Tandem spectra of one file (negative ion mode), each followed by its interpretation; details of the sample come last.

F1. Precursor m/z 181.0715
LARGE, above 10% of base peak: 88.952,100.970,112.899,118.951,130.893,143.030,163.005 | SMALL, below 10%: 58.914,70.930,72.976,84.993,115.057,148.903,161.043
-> Ion formula probably C6H13O6-. Much of the strong signal is not assigned to this ion. The spectrum may be mixed. Elutes at 1014 s. Energy setting: 35.

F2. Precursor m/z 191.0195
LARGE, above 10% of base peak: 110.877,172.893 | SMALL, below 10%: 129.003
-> Ion formula probably C6H7O7-. Much of the strong signal is not assigned to this ion. The spectrum may be mixed. Elutes at 1018 s. Energy setting: 35.

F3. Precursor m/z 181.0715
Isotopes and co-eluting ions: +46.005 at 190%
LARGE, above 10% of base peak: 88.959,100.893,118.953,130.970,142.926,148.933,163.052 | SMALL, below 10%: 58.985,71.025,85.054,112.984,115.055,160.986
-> Ion formula probably C6H13O6-. A better scan would help confirm this. Much of the strong signal is not assigned to this ion. Elutes at 1019 s. Energy setting: 35.

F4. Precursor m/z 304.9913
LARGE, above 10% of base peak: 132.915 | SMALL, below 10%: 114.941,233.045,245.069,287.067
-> Reads as inorganic or metal-containing ion. A better scan would help confirm this. Estimated probability 0.78. Elutes at 1019 s. Energy setting: 35.

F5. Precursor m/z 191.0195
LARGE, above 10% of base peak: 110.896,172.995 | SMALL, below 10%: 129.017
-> Ion formula probably C6H7O7-. A better scan would help confirm this. Much of the strong signal is not assigned to this ion. The spectrum may be mixed. Elutes at 1021 s. Energy setting: 35.

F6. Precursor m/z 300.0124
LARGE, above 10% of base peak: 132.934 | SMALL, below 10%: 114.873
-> Reads as inorganic or metal-containing ion. Estimated probability 0.65. Elutes at 1022 s. Energy setting: 35.

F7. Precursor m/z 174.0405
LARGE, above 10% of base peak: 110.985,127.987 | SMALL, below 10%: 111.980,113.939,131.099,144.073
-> Ion formula probably C6H8NO5-. Much of the strong signal is not assigned to this ion. Elutes at 1034 s. Energy setting: 35.

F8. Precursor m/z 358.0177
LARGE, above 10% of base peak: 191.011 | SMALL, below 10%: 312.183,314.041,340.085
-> Tentative formulas, best first: C9H13NO12P- 0.21. Elutes at 1035 s. Energy setting: 35.

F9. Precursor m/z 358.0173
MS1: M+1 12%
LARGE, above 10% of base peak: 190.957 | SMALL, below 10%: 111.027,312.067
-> Reads as inorganic or metal-containing ion. Estimated probability 0.65. Elutes at 1039 s. Energy setting: 35.

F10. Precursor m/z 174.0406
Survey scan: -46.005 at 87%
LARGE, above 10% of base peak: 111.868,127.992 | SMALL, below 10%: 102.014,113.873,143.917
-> Ion formula probably C6H8NO5-. Much of the strong signal is not assigned to this ion. Elutes at 1039 s. Energy setting: 35.

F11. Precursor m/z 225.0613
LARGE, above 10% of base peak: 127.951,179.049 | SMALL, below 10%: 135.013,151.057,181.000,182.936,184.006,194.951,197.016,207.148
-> Ion formula C7H13O8-; adduct and structure open. A better scan would help confirm this. Much of the strong signal is not assigned to this ion. Elutes at 1044 s. Energy setting: 35.

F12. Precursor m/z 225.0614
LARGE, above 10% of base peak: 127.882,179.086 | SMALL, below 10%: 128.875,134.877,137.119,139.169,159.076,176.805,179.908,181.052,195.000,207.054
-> Ion formula probably C7H13O8-. A better scan would help confirm this. Much of the strong signal is not assigned to this ion. Elutes at 1049 s. Energy setting: 35.

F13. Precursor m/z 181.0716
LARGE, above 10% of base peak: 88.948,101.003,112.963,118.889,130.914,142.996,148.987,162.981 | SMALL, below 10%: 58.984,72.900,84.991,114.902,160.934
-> Ion formula probably C6H13O6-. Much of the strong signal is not assigned to this ion. The spectrum may be mixed. Elutes at 1051 s. Energy setting: 35.

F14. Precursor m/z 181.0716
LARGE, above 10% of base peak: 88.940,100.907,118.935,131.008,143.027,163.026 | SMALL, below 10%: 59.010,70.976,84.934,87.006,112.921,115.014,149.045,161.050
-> Ion formula probably C6H13O6-. Much of the strong signal is not assigned to this ion. The spectrum may be mixed. Elutes at 1053 s. Energy setting: 35.

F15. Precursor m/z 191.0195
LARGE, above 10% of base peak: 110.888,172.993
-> Ion formula probably C6H7O7-. A better scan would help confirm this. Much of the strong signal is not assigned to this ion. The spectrum may be mixed. Elutes at 1056 s. Energy setting: 35.

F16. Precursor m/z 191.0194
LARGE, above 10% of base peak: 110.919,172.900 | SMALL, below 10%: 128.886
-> Reads as inorganic or metal-containing ion. A better scan would help confirm this. Estimated probability 0.78. Elutes at 1061 s. Energy setting: 35.

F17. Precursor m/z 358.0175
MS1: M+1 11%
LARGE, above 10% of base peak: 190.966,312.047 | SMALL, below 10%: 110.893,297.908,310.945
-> Reads as inorganic or metal-containing ion. Estimated probability 0.65. Elutes at 1072 s. Energy setting: 35.

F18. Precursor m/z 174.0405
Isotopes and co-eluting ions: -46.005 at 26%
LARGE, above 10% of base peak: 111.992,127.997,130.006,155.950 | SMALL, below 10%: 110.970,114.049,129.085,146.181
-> Ion formula probably C6H8NO5-. Much of the strong signal is not assigned to this ion. Elutes at 1074 s. Energy setting: 35.

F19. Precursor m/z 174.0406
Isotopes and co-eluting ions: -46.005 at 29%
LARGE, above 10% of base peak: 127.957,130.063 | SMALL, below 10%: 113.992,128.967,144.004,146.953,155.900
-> Ion formula probably C6H8NO5-. Much of the strong signal is not assigned to this ion. Elutes at 1078 s. Energy setting: 35.

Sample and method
Listed for the study as a whole: Petroselinum crispum, blank sample
Mass spectrometer: LTQ-FT (Thermo Fisher Scientific)
This injection: tissue: root; cultivar: Paramount; organism: Petroselinum crispum; treatment: cultivation shelf grown
Project: LC-MS analysis of parsley
Repository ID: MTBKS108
